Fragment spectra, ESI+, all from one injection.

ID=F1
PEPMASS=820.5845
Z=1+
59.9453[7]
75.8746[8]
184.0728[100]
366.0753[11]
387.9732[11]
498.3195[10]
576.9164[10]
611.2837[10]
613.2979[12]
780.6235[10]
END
Tentative composition C47H83NO8P+. (p = 0.85).

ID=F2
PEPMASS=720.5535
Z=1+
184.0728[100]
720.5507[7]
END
The ion is C39H79NO8P+. This scan alone may not settle the call. (p = 0.97).

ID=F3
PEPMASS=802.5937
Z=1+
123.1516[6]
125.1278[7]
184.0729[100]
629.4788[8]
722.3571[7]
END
Probably PC 36:2;O, C44H84NO9P, as [M+H]+. (p = 0.81).

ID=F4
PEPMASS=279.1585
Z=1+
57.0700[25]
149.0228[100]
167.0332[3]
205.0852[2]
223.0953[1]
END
[M+H]+ of C16H22O4; a weak lead is Dibutyl phthalate, CCCCOC(=O)c1ccccc1C(=O)OCCCC or something close to it. (p = 0.55).
Structure candidates for C16H22O4 [M+H]+, most likely first: Dibutyl phthalate, CCCCOC(=O)c1ccccc1C(=O)OCCCC 0.55; Diisobutyl phthalate, CC(C)COC(=O)c1ccccc1C(=O)OCC(C)C 0.11; something else 0.34

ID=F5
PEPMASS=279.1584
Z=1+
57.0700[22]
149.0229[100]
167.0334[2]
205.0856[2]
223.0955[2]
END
[M+H]+ of C16H22O4; a weak lead is Dibutyl phthalate, CCCCOC(=O)c1ccccc1C(=O)OCCCC or something close to it. (p = 0.52).
Structure candidates for C16H22O4 [M+H]+, most likely first: Dibutyl phthalate, CCCCOC(=O)c1ccccc1C(=O)OCCCC 0.52; Diisobutyl phthalate, CC(C)COC(=O)c1ccccc1C(=O)OCC(C)C 0.15; something else 0.33

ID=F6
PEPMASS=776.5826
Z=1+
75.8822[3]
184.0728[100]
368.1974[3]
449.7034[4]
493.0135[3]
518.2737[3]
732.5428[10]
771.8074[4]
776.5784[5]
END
A weak lead: PC 34:1;O, C42H82NO9P, [M+H]+. This scan alone may not settle the call. (p = 0.59).

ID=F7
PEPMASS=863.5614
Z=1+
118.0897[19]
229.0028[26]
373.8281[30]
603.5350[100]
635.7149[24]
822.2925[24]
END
Likely formula C45H83O13P ([M+H]+, ion C45H84O13P+). This scan alone may not settle the call. (p = 0.71).

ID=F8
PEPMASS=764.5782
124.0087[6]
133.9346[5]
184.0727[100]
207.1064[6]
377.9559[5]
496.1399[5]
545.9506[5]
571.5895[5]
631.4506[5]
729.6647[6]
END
Probably PS O-35:0, C41H82NO9P, as [M+H]+. (p = 0.77).

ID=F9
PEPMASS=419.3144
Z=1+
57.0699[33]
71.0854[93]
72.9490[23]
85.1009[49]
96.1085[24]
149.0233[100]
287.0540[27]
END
Tentative formulas, best first: C26H43O4+ (score 0.45, explains 69%). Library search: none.

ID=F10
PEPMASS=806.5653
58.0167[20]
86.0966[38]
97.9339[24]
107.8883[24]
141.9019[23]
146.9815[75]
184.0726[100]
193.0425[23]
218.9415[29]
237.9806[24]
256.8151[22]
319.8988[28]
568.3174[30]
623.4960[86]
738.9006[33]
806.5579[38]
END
Tentative composition C46H81NO8P+. This scan alone may not settle the call.

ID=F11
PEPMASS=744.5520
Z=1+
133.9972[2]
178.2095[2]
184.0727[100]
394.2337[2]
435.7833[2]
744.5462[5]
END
Tentative composition C41H79NO8P+. (p = 0.87).

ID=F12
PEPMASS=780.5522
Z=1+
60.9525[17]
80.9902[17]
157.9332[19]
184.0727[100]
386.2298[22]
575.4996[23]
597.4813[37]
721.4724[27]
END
Tentative composition C42H80NNaO8P+. (p = 0.64).

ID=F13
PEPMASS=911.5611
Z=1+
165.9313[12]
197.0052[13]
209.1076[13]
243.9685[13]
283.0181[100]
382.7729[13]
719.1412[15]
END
Likely formula C47H85O13P ([M+Na]+, ion C47H85NaO13P+). (p = 0.80).

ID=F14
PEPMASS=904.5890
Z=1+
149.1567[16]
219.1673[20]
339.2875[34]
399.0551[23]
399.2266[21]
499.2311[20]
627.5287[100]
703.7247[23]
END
Fragment formulas: 399.2266 C21H36O5P+, 339.2875 C21H39O3+. Tentative composition C47H87NO13P+.

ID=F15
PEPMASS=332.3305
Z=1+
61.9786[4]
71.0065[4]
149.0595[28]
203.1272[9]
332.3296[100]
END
Tentative composition C23H42N+.

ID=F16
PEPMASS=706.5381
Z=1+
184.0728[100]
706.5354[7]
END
Probably PC 30:0, C38H76NO8P, as [M+H]+. This scan alone may not settle the call. (p = 0.84).

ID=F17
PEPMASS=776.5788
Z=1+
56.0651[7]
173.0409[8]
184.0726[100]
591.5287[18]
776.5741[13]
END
Tentative composition C42H83NO9P+. (p = 0.81).

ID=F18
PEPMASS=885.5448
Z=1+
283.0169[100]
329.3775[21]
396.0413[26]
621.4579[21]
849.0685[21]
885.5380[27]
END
Likely formula C45H83O13P ([M+Na]+, ion C45H83NaO13P+). Class: Glycerophospholipids. (p = 0.81).

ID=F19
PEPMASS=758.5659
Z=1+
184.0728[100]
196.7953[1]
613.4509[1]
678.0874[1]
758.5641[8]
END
Likely formula C42H80NO8P ([M+H]+, ion C42H81NO8P+). This scan alone may not settle the call. (p = 0.82).

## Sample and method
Organism: Homo sapiens
MS platform: Thermo Q Exactive Orbitrap
Genotype: THEM6 overexpression
Strain: CWR22res
Extract: butanol-methanol 1:1
Material: prostate cancer cells
This injection: condition: CWR22res_T6_OE; chromatography: Reversed phase; Acquity CSH C18 (100 x 2.1mm, 1.7um)
Data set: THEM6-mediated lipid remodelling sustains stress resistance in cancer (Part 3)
